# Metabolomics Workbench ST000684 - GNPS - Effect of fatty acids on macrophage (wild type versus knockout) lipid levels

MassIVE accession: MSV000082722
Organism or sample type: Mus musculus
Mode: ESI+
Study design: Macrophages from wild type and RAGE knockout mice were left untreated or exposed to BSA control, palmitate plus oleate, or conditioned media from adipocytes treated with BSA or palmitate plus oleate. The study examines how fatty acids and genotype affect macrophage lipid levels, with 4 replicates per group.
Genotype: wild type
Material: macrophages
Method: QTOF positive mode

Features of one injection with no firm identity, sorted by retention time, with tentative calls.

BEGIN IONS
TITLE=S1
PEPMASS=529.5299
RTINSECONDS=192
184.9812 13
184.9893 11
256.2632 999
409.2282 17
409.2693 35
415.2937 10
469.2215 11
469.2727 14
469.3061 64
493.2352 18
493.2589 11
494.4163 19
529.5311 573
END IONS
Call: Formula candidates: C32H69N2O3+ (score 0.18, explains 40%).

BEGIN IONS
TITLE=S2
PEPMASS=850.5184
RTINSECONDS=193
184.0731 8
667.4527 119
791.4462 190 C41H69NaO11P+ (loss of C3H9N)
792.4852 7
832.5075 12 C44H76NNaO10P+ (loss of H2O)
832.5474 11
850.5212 999 C44H78NNaO11P+ precursor
END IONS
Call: C44H78NNaO11P+; most likely C44H78NO11P as [M+Na]+. No structure assigned. Likely class: Glycerophospholipids.
Ranked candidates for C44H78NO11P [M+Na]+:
CCCCCC=CCC1C(=CC2OC2CCCC(=O)OC(COC(=O)CCCCCCCCCCCCCCC)COP(=O)([O-])OCC[N+](C)(C)C)C(=O)CC1O: 0.25
CCCCCC=CCC=CCCCCCCCC(=O)OCC(COP(=O)([O-])OCC[N+](C)(C)C)OC(=O)CC=CCC1C(O)CC(O)C1C=CC(O)CCCCC: 0.07
CCCCCC=CCC=CCCCCCCCC(=O)OC(COC(=O)CC=CCC1C(O)CC(O)C1C=CC(O)CCCCC)COP(=O)([O-])OCC[N+](C)(C)C: 0.06
other: 0.62

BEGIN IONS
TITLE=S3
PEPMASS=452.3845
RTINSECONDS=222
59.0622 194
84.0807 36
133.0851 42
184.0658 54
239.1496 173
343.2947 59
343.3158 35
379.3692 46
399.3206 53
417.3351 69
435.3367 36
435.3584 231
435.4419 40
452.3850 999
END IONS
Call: Best ion formula, uncertain: C26H50N3O3+.
